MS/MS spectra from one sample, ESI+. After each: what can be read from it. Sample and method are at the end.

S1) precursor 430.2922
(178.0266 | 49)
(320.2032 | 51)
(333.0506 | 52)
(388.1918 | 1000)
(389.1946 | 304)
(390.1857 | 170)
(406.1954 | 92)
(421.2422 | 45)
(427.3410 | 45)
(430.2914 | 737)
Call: Ion formula probably C24H41NNaO4+. This ion alone may not settle the call. Much of the strong signal is not assigned to this ion. It comes off at 10.1 min.

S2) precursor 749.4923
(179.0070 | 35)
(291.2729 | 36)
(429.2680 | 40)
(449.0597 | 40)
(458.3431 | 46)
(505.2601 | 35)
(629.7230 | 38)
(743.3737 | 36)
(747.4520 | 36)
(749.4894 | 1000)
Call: Ion formula probably C40H66N6NaO6+. This ion alone may not settle the call. (p = 0.84). It comes off at 7.3 min.
Assigned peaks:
291.2729 C14H35N4O2+
505.2601 C29H38NaO6+
749.4894 C40H66N6NaO6+ (precursor)

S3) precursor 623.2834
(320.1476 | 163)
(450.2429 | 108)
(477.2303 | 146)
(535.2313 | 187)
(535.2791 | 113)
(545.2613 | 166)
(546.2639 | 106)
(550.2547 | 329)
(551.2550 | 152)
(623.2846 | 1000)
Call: Likely formula C36H38N4O6 ([M+H]+, ion C36H39N4O6+). A better scan would help confirm this. (p = 0.91). It comes off at 10.6 min.
Assigned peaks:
320.1476 C17H22NO5+
477.2303 C30H29N4O2+
535.2313 C32H31N4O4+
550.2547 C35H36NO5+
551.2550 C34H35N2O5+
623.2846 C36H39N4O6+ (precursor)

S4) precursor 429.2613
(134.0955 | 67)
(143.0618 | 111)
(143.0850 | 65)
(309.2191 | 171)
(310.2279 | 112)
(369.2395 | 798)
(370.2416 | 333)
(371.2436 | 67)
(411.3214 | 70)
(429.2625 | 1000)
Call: Ion formula probably C24H38NaO5+. (p = 0.80). It comes off at 8.0 min.
Assigned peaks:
369.2395 C22H34NaO3+
429.2625 C24H38NaO5+ (precursor)

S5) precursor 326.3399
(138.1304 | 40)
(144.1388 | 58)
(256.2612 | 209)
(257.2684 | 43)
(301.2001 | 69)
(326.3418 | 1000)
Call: [M+H]+ of C21H43NO; probably amylamine-C16:0, CCCCCCCCCCCCCCCC(=O)NCCCCC or a near isomer. (p = 0.81). It comes off at 11.0 min.
Ranked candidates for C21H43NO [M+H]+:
amylamine-C16:0, CCCCCCCCCCCCCCCC(=O)NCCCCC, p=43%
N-(3-methylbutyl)hexadecanamide, CCCCCCCCCCCCCCCC(=O)NCCC(C)C, p=4%
not listed, p=53%
Assigned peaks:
144.1388 C8H18NO+
256.2612 C16H34NO+
326.3418 C21H44NO+ (precursor)

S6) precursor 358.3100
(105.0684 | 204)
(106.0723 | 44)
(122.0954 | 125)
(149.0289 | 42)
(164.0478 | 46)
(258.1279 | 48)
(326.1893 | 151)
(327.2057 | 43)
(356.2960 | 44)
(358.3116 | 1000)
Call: Ion formula probably C24H40NO+. It comes off at 10.1 min.

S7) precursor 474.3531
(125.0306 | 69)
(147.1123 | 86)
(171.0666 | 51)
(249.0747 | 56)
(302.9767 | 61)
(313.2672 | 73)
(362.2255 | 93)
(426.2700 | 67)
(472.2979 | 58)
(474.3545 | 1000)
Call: Ion formula probably C29H48NO4+. A better scan would help confirm this. It comes off at 11.3 min.

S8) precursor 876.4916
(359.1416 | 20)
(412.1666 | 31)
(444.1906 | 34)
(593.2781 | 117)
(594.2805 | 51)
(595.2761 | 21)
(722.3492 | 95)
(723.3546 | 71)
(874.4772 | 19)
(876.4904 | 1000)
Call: Likely formula C46H71N5O8S ([M+Na]+, ion C46H71N5NaO8S+). This ion alone may not settle the call. (p = 0.76). It comes off at 8.3 min.

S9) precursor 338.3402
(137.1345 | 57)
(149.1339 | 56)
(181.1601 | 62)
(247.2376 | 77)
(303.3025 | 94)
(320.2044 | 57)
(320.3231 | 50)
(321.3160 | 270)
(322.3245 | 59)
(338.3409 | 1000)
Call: Tentatively the lipid FA 22:1 amide (C22H43NO, [M+H]+). (p = 0.56). It comes off at 11.5 min.
Assigned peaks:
149.1339 C11H17+
181.1601 C12H21O+
303.3025 C22H39+
321.3160 C22H41O+
338.3409 C22H44NO+ (precursor)

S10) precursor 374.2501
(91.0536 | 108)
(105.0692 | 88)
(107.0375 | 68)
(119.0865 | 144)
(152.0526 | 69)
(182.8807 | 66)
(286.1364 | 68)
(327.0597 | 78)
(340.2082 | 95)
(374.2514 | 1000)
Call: [M+H]+ of C23H35NOS; best candidate, uncertain: Curacin A, C=CCC(CCC(C)=CC=CCCC=CC1CSC(C2CC2C)=N1)OC. Likely class: Steroids and steroid derivatives. (p = 0.70). It comes off at 6.2 min.
Ranked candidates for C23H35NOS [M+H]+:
Curacin A, C=CCC(CCC(C)=CC=CCCC=CC1CSC(C2CC2C)=N1)OC, p=70%
not listed, p=30%
Assigned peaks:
91.0536 C7H7+
105.0692 C8H9+
119.0865 C9H11+
152.0526 C8H10NS+
340.2082 C22H30NS+
374.2514 C23H36NOS+ (precursor)

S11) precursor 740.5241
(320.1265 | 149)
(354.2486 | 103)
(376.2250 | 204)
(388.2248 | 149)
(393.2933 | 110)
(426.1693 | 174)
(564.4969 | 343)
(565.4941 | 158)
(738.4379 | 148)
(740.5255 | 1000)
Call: Ion formula probably C39H76NNaO8P+. This ion alone may not settle the call. (p = 0.59). It comes off at 11.6 min.

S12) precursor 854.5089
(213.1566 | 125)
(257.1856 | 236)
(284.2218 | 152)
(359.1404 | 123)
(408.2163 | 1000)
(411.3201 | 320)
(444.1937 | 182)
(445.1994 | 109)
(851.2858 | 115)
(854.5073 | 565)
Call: Ion formula probably C46H72N5O8S+. (p = 0.58). It comes off at 8.7 min.
Ranked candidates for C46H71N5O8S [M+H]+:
Apratoxin H, CCC(C)C1C(=O)N2CCCCC2C(=O)OC(C(C)(C)C)CC(C)CC(O)C(C)C2=NC(C=C(C)C(=O)NC(Cc3ccc(OC)cc3)C(=O)N(C)C(C)C(=O)N1C)CS2, p=39%
not listed, p=61%
Assigned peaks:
257.1856 C13H25N2O3+
284.2218 C16H30NO3+
854.5073 C46H72N5O8S+ (precursor)

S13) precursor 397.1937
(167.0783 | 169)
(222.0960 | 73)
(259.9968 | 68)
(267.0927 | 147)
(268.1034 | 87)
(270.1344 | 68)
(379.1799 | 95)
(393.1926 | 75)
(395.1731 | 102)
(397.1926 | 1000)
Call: Ion formula probably C17H30N2NaO7+. A better scan would help confirm this. (p = 0.77). It comes off at 3.1 min.
Assigned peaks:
167.0783 C6H12N2NaO2+
222.0960 C8H16NO6+
267.0927 C10H16N2NaO5+
379.1799 C17H28N2NaO6+
397.1926 C17H30N2NaO7+ (precursor)

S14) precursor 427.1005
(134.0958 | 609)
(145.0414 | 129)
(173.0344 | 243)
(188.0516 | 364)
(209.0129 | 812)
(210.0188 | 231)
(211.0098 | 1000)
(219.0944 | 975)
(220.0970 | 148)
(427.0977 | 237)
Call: Likely Dechlorobarbamide, COC(=CC(=O)N(C)C(Cc1ccccc1)c1nccs1)CC(C)C(Cl)Cl (C20H24Cl2N2O2S, [M+H]+). Likely class: Benzene and substituted derivatives. (p = 0.73). It comes off at 6.9 min.
Ranked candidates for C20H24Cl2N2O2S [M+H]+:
Dechlorobarbamide, COC(=CC(=O)N(C)C(Cc1ccccc1)c1nccs1)CC(C)C(Cl)Cl, p=73%
not listed, p=27%
Assigned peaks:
134.0958 C9H12N+
427.0977 C20H25Cl2N2O2S+ (precursor)

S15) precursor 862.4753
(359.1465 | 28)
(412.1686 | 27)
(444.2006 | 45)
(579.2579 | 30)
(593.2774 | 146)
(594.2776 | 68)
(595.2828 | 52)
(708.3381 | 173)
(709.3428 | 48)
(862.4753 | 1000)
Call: Tentatively Apratoxin A, CCC(C)C1C(=O)N2CCCC2C(=O)OC(C(C)(C)C)CC(C)CC(O)C(C)C2=NC(C=C(C)C(=O)NC(Cc3ccc(OC)cc3)C(=O)N(C)C(C)C(=O)N1C)CS2 or a related isomer (C45H69N5O8S, [M+Na]+). (p = 0.50). It comes off at 7.7 min.
Ranked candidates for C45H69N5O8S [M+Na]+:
Apratoxin A, CCC(C)C1C(=O)N2CCCC2C(=O)OC(C(C)(C)C)CC(C)CC(O)C(C)C2=NC(C=C(C)C(=O)NC(Cc3ccc(OC)cc3)C(=O)N(C)C(C)C(=O)N1C)CS2, p=50%
not listed, p=50%

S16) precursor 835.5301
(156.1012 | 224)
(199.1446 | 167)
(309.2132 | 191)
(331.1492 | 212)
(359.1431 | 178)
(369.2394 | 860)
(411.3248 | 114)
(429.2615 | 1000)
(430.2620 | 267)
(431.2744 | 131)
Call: Ion formula probably C48H76NaO10+. A better scan would help confirm this. (p = 0.79). It comes off at 8.0 min.

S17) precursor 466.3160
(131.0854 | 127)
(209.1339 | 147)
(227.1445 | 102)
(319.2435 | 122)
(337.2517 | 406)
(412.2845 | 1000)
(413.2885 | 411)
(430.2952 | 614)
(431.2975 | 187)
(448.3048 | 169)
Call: Likely glycocholic acid, CC(CCC(=O)NCC(=O)O)C1CCC2C3C(O)CC4CC(O)CCC4(C)C3CC(O)C12C (C26H43NO6, [M+H]+). (p = 0.89). It comes off at 3.8 min.
Ranked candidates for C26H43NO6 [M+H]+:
glycocholic acid, CC(CCC(=O)NCC(=O)O)C1CCC2C3C(O)CC4CC(O)CCC4(C)C3CC(O)C12C, p=89%
not listed, p=11%
Assigned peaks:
131.0854 C10H11+
209.1339 C16H17+
227.1445 C16H19O+
319.2435 C24H31+
337.2517 C24H33O+
412.2845 C26H38NO3+
430.2952 C26H40NO4+
448.3048 C26H42NO5+

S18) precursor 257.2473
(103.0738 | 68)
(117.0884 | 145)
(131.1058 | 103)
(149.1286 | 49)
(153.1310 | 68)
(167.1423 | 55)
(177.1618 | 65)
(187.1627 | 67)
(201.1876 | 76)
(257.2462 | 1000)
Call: Likely formula C16H32O2 ([M+H]+, ion C16H33O2+). It comes off at 10.1 min.

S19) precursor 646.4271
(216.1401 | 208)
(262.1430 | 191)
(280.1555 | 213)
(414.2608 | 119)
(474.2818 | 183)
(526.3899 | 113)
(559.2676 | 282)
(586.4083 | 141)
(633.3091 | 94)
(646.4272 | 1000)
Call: Ion formula probably C35H61NNaO8+. A better scan would help confirm this. (p = 0.73). It comes off at 11.3 min.
Assigned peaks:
216.1401 C14H18NO+
280.1555 C15H22NO4+
414.2608 C23H37NNaO4+
474.2818 C25H41NNaO6+
586.4083 C33H57NNaO6+
646.4272 C35H61NNaO8+ (precursor)

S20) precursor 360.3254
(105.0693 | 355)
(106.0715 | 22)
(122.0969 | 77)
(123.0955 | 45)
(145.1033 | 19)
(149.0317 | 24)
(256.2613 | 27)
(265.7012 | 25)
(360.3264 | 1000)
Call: [M+H]+ of C24H41NO; probably C16 0 N-Acyl 2-phenylethylamine, CCCCCCCCCCCCCCCC(=O)NCCc1ccccc1 or a near isomer. (p = 0.78). It comes off at 10.8 min.
Ranked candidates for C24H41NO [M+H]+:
C16 0 N-Acyl 2-phenylethylamine, CCCCCCCCCCCCCCCC(=O)NCCc1ccccc1, p=78%
not listed, p=22%
Assigned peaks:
105.0693 C8H9+
122.0969 C8H12N+
256.2613 C16H34NO+
360.3264 C24H42NO+ (precursor)

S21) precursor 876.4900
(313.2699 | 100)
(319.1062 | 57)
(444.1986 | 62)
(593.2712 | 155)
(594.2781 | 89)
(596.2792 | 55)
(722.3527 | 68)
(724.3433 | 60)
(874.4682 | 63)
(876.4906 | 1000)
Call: Tentatively Apratoxin H, CCC(C)C1C(=O)N2CCCCC2C(=O)OC(C(C)(C)C)CC(C)CC(O)C(C)C2=NC(C=C(C)C(=O)NC(Cc3ccc(OC)cc3)C(=O)N(C)C(C)C(=O)N1C)CS2 or a related isomer (C46H71N5O8S, [M+Na]+). This ion alone may not settle the call. (p = 0.63). It comes off at 8.2 min.
Assigned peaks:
313.2699 C18H37N2S+
876.4906 C46H71N5NaO8S+ (precursor)

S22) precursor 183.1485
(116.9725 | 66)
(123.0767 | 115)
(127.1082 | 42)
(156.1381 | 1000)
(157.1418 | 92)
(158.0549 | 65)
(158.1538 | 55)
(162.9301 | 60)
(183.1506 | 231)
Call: Ion formula probably C10H19N2O+. (p = 0.57). It comes off at 3.7 min.
Assigned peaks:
156.1381 C9H18NO+
183.1506 C10H19N2O+ (precursor)

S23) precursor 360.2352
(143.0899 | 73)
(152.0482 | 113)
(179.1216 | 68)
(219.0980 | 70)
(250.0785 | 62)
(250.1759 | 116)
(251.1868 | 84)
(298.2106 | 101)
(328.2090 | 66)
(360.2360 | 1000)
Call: Tentatively Curacin D, C=CCC(CCC=CC=CCCC=CC1CSC(C2CC2C)=N1)OC or a related isomer (C22H33NOS, [M+H]+). It comes off at 5.8 min.

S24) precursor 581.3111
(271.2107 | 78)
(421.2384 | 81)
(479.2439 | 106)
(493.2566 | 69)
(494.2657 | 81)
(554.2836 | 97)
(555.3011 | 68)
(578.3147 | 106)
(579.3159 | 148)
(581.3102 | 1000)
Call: Likely formula C35H40N4O4 ([M+H]+, ion C35H41N4O4+). A better scan would help confirm this. (p = 0.71). It comes off at 8.7 min.
Assigned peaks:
271.2107 C13H27N4O2+
479.2439 C30H31N4O2+
493.2566 C31H33N4O2+
494.2657 C33H36NO3+
555.3011 C33H39N4O4+
581.3102 C35H41N4O4+ (precursor)

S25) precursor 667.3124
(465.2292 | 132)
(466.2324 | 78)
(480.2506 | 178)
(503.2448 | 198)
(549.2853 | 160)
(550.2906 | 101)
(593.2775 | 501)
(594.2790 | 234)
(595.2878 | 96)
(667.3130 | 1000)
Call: Likely formula C38H42N4O7 ([M+H]+, ion C38H43N4O7+). Likely class: Tetrapyrroles and derivatives. (p = 0.81). It comes off at 11.6 min.
Ranked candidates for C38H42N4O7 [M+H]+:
COC(=O)CCC1=C(C)c2cc3[nH]c(cc4nc(cc5[nH]c(cc1n2)c(C)c5CCC(=O)OC)C(CCC(=O)OC)=C4C)c(C)c3C(C)=O, p=22%
C=Cc1c2[nH]c(c1C)C=C1N=C(C(=C(O)C(=O)OC)C3=NC(=CC4=NC(=C2)C(C)=C4CC)C(C)=C3C(=O)OC)C(CCC(=O)OCC)C1C, p=5%
CCC1=C(C)C2=NC1=CC1=C(C)C3=C(O)C(C)(C(=O)OC)C(=C4NC(=CC5=NC(=C2)C(CC(=O)OC)=C5C)C(C)C4CCC(=O)OC)C3=N1, p=4%
not listed, p=69%
Assigned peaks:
593.2775 C35H37N4O5+
595.2878 C35H39N4O5+
667.3130 C38H43N4O7+ (precursor)

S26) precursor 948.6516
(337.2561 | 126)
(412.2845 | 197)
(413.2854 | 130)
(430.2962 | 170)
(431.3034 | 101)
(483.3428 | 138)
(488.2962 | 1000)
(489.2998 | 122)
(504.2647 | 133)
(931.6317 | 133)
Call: Ion formula probably C52H90N3O12+. This ion alone may not settle the call. (p = 0.75). It comes off at 4.1 min.
Assigned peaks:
931.6317 C52H87N2O12+

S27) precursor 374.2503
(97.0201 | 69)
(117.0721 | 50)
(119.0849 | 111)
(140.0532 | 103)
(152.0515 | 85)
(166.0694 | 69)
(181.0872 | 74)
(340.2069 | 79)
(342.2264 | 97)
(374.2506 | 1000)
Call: [M+H]+ of C23H35NOS; best candidate, uncertain: Curacin A, C=CCC(CCC(C)=CC=CCCC=CC1CSC(C2CC2C)=N1)OC. (p = 0.67). It comes off at 6.3 min.
Ranked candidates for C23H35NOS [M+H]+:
Curacin A, C=CCC(CCC(C)=CC=CCCC=CC1CSC(C2CC2C)=N1)OC, p=67%
C=CCCC1=NC(C=CCCC=CC=C(C)CCC(CC=C)OC)CS1, p=5%
not listed, p=28%
Assigned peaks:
117.0721 C6H13S+
119.0849 C9H11+
140.0532 C7H10NS+
152.0515 C8H10NS+
166.0694 C9H12NS+
340.2069 C22H30NS+
342.2264 C22H32NS+
374.2506 C23H36NOS+ (precursor)

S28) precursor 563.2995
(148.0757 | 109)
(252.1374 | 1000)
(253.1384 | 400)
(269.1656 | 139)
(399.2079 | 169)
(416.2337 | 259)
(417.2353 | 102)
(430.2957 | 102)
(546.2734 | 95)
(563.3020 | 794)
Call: Likely formula C35H38N4O3 ([M+H]+, ion C35H39N4O3+). A better scan would help confirm this. (p = 0.91). It comes off at 4.2 min.
Ranked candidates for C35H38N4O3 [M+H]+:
O=C(NCCc1ccccc1)NCCc1ccccc1C(=O)NCCc1ccccc1C(=O)NCCc1ccccc1, p=33%
NCCc1ccccc1C(=O)NCCc1ccccc1C(=O)NCCc1ccccc1C(=O)NCCc1ccccc1 (in silico), p=4%
not listed, p=63%
Assigned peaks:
148.0757 C9H10NO+
252.1374 C17H18NO+
269.1656 C17H21N2O+
546.2734 C35H36N3O3+
563.3020 C35H39N4O3+ (precursor)

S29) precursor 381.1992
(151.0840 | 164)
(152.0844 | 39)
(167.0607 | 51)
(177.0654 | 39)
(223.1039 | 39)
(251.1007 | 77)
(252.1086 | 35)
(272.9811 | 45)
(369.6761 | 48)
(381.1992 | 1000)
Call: Ion formula probably C17H30N2NaO6+. (p = 0.59). It comes off at 3.2 min.
Ranked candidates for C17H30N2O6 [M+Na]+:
Bengamide E, COC(C(=O)NC1CCCCNC1=O)C(O)C(O)C(O)C=CC(C)C, p=30%
CCCC=CC(O)C(O)C(O)C(OC)C(=O)NC1CCCCNC1=O, p=6%
COC(C(=O)N1CCCCC(N)C1=O)C(O)C(O)C(O)C=CC(C)C, p=5%
not listed, p=59%
Assigned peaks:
151.0840 C6H12N2NaO+
167.0607 C11H7N2+
223.1039 C9H16N2NaO3+
251.1007 C10H16N2NaO4+
381.1992 C17H30N2NaO6+ (precursor)

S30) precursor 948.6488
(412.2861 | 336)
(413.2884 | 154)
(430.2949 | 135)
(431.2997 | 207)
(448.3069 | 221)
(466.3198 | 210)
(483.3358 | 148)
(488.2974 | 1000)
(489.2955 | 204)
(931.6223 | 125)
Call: Ion formula probably C52H90N3O12+. This ion alone may not settle the call. (p = 0.68). It comes off at 4.1 min.
Assigned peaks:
931.6223 C52H87N2O12+

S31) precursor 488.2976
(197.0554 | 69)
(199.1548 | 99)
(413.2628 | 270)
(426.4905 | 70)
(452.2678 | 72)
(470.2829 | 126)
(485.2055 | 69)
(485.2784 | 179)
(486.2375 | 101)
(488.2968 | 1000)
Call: Composition C26H43NNaO6+; not identified further. It comes off at 4.0 min.

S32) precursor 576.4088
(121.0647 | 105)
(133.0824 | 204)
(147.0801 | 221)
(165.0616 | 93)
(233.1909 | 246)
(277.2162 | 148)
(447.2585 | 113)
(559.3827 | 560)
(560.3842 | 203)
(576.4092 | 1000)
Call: Ion formula probably C30H58NO9+. A better scan would help confirm this. (p = 0.87). It comes off at 6.8 min.
Assigned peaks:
121.0647 C8H9O+
147.0801 C10H11O+
233.1909 C16H25O+
277.2162 C18H29O2+
447.2585 C22H39O9+
559.3827 C30H55O9+
576.4092 C30H58NO9+ (precursor)

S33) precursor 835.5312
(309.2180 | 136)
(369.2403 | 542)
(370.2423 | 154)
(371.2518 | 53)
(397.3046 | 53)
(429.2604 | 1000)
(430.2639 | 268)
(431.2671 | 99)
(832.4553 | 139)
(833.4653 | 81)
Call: Ion formula probably C48H76NaO10+. (p = 0.81). It comes off at 8.0 min.
Assigned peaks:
371.2518 C22H36NaO3+
397.3046 C25H42NaO2+

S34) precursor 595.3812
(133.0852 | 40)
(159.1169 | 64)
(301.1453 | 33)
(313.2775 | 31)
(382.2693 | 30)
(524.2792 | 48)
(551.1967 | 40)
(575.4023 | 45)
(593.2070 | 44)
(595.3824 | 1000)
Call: Ion formula probably C31H56NaO9+. This ion alone may not settle the call. (p = 0.58). It comes off at 7.5 min.
Assigned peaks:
159.1169 C12H15+
301.1453 C18H21O4+
313.2775 C19H37O3+
595.3824 C31H56NaO9+ (precursor)

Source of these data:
Species: Cyanobacteria
Acquired on: maXis
Study design: A crude extract library of field-collected marine cyanobacteria from Panama and the Red Sea, profiled by LC-MS/MS for natural product discovery. Each run is a different field collection, with no designed comparison between groups.
Preparation in this study: Crude extracts of field-collected cyanobacteria analysed by LC-MS/MS on a Bruker maXis instrument.
Material: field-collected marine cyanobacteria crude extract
Method: maXis LC-MS/MS
Data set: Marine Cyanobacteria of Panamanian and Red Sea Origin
Keywords: cyanobacteria
Repository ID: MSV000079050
